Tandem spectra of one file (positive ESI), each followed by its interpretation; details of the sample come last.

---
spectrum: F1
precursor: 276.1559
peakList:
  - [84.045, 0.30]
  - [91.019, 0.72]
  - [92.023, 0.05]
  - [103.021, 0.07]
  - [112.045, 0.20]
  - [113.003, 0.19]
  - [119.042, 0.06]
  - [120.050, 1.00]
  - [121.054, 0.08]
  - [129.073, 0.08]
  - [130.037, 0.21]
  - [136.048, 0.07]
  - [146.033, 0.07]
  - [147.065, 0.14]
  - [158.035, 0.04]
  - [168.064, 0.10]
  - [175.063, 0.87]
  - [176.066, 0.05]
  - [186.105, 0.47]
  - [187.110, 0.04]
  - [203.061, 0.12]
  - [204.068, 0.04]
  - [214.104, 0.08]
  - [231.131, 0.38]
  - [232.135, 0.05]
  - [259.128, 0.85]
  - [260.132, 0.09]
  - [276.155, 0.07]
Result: Tentative composition C11H22N3O5+. The call may need more than this one scan. Some main peaks are unassigned, so the spectrum may be mixed. RT 0.7 min.

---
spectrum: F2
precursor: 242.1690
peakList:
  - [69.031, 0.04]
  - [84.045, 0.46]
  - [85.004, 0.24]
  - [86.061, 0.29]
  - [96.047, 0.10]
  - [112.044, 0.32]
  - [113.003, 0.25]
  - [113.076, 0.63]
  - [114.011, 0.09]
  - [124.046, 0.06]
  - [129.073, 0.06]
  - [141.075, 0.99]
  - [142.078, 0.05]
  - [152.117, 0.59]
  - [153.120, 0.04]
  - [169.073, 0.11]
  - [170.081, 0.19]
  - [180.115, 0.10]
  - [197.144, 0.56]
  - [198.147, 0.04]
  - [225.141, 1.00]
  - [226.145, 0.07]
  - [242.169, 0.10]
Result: Losses from the precursor: NH3 to 225.141. RT 0.6 min.

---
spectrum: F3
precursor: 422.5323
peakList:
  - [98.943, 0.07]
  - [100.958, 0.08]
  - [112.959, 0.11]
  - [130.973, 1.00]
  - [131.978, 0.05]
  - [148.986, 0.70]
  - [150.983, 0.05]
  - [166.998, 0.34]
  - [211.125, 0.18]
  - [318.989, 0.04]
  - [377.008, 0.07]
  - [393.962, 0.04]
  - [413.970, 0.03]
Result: Reads as inorganic or metal-containing ion. RT 0.1 min.

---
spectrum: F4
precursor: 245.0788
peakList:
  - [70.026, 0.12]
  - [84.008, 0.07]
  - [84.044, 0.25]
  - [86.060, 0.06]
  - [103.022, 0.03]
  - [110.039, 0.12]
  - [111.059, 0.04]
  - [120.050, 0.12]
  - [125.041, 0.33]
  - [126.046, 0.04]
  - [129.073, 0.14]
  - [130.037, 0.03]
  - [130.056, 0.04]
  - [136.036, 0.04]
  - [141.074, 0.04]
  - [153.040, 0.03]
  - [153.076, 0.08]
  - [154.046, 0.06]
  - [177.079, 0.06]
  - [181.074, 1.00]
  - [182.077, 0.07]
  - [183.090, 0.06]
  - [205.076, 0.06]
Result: Low-mass fragments fit 153.076 C5H13O5+, 86.060 C4H8NO+, 84.044 C4H6NO+, 84.008 C3H2NO2+. Commonly read as 84.044 (glutamate or glutamine fragment), though other structures fit. RT 0.6 min.

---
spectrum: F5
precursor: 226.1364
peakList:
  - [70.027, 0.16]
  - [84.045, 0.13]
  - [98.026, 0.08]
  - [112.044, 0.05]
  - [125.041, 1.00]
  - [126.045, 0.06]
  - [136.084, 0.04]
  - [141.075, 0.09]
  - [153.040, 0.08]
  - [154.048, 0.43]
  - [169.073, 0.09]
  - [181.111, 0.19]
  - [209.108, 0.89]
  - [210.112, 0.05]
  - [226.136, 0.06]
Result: Ion C14H16N3+, likely [M+H]+ of C14H15N3; structure open. Some main peaks are unassigned, so the spectrum may be mixed. RT 0.3 min.

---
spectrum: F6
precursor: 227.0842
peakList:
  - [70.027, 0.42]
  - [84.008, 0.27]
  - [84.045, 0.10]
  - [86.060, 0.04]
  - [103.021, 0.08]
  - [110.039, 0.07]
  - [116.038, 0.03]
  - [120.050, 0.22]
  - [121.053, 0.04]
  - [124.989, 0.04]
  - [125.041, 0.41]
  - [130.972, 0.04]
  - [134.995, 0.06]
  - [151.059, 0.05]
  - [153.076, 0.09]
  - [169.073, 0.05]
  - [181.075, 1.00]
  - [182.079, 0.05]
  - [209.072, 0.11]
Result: Losses from the precursor: H2O to 209.072. Low-mass fragments fit 84.045 C4H6NO+, 84.008 C3H2NO2+. RT 0.6 min.

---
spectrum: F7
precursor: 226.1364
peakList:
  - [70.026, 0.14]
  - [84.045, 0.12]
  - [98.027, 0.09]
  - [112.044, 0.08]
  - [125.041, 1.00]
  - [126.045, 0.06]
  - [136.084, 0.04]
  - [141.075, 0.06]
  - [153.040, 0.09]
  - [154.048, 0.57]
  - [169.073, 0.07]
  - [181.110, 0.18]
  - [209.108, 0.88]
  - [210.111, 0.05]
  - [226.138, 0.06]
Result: Ion C14H16N3+, likely [M+H]+ of C14H15N3; structure open. Some main peaks are unassigned, so the spectrum may be mixed. RT 0.3 min.

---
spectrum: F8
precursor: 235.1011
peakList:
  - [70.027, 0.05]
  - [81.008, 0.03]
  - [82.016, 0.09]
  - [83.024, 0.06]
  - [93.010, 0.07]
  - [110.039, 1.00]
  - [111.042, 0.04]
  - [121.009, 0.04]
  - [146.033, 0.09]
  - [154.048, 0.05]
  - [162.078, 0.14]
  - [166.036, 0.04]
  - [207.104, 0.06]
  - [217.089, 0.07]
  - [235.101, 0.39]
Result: Not annotated. RT 0.4 min.

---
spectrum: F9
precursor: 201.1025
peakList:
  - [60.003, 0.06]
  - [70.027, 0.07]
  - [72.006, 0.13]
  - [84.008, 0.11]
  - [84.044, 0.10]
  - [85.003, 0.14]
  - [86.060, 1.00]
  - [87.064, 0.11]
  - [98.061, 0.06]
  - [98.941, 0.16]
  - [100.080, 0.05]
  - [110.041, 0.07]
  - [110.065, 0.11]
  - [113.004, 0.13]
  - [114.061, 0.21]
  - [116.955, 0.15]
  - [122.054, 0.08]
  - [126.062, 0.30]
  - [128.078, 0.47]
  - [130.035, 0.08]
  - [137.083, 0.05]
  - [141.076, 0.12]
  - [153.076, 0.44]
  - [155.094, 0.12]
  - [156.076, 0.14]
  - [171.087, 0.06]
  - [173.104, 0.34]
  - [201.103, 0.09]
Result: Not annotated. RT 0.7 min.

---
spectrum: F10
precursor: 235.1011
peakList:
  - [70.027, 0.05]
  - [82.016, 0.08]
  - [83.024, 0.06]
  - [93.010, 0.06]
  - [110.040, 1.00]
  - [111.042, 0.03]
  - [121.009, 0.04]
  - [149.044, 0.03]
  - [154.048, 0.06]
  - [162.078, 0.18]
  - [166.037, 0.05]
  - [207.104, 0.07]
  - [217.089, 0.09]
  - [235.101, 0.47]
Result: No confident match or formula. RT 0.3 min.

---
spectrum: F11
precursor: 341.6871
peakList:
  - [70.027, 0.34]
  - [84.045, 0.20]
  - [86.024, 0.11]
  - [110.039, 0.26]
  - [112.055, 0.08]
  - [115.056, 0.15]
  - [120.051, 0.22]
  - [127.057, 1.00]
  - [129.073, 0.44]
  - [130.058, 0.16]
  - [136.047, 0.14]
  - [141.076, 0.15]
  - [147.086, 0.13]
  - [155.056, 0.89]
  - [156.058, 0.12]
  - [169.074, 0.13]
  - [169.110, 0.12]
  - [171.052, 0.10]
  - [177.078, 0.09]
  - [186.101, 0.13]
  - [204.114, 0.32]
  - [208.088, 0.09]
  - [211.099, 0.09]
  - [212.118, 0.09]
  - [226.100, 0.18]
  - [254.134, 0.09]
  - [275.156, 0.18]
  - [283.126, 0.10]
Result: Low-mass fragments fit 86.024 C3H4NO2+, 84.045 C4H6NO+. Commonly read as 84.045 (glutamate or glutamine fragment), though other structures fit. RT 0.6 min.

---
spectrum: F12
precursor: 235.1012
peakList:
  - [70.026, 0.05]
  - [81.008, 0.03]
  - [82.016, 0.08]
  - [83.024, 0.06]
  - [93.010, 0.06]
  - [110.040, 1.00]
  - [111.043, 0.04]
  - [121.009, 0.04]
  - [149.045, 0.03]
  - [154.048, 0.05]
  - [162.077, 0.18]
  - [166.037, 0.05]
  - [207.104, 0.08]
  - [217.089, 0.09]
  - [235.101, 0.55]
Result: No annotation. RT 0.3 min.

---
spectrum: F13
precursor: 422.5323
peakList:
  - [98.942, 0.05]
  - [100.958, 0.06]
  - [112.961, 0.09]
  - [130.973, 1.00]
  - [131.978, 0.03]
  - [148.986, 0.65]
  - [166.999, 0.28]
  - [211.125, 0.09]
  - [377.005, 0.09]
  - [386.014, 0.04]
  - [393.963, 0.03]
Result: Reads as inorganic or metal-containing ion. RT 0.1 min.

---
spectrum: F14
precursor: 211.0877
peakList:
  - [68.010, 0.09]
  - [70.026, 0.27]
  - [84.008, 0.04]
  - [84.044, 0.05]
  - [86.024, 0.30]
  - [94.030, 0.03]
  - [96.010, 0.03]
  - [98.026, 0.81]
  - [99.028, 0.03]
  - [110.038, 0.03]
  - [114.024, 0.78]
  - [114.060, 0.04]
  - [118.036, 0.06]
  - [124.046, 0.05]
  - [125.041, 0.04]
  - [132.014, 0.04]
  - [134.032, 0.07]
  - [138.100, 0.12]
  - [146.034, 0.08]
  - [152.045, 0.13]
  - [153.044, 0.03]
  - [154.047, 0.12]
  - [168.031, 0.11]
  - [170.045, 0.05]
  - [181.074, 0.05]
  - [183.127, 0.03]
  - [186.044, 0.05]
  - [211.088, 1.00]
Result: No confident match or formula. RT 0.6 min.

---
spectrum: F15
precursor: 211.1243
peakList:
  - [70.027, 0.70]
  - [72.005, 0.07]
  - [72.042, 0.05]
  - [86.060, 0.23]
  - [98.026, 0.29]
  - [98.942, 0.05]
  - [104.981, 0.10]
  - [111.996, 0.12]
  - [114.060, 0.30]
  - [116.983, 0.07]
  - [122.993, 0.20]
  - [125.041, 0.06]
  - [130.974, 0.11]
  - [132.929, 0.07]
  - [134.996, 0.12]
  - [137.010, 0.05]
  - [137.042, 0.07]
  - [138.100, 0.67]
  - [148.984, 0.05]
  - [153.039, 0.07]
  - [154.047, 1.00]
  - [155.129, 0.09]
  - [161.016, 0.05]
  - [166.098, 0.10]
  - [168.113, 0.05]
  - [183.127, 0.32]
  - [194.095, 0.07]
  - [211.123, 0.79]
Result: No annotation. RT 0.1 min.

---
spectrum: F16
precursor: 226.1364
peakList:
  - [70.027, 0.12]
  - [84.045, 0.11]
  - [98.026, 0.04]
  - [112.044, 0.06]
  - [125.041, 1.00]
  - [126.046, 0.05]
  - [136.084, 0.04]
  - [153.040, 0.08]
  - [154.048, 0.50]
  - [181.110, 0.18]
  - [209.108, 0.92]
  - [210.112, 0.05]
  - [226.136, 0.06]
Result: Ion C14H16N3+, likely [M+H]+ of C14H15N3; structure open. Some main peaks are unassigned, so the spectrum may be mixed. RT 0.3 min.

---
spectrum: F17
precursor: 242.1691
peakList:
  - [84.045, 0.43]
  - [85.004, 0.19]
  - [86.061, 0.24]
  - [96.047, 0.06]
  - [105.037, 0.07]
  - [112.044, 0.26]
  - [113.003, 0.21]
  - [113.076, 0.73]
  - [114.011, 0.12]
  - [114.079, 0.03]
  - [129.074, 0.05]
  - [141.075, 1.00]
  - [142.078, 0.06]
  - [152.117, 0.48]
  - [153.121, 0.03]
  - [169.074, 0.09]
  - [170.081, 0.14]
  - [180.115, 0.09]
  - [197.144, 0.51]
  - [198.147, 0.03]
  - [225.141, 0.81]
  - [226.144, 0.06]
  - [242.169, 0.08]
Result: Losses from the precursor: NH3 to 225.141. RT 0.7 min.

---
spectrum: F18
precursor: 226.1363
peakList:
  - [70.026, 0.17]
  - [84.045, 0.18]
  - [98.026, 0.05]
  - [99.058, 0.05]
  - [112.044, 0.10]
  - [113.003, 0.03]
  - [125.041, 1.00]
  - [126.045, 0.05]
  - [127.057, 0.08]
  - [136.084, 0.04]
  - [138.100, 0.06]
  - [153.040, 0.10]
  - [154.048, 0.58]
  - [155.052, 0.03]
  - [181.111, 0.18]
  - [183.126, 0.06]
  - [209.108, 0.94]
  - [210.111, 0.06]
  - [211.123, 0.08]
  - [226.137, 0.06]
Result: Ion C14H16N3+, likely [M+H]+ of C14H15N3; structure open. Some main peaks are unassigned, so the spectrum may be mixed. RT 0.4 min.

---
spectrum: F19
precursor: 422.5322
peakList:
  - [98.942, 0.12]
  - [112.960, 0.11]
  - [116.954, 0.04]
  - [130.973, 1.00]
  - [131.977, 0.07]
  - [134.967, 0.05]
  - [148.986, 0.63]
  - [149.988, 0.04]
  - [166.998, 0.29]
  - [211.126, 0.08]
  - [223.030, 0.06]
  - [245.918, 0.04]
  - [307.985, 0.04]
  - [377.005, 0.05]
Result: Reads as inorganic or metal-containing ion. RT 0.1 min.

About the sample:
Species named by the depositors: Skin microbe isolates
Acquired on: impact HD
Setting: human skin isolate
Material: culture extract of skin isolate
Medium: TSB
Extract: SPE HLB, 100% MeOH elution
Project: Human Skin Microbiome Isolates
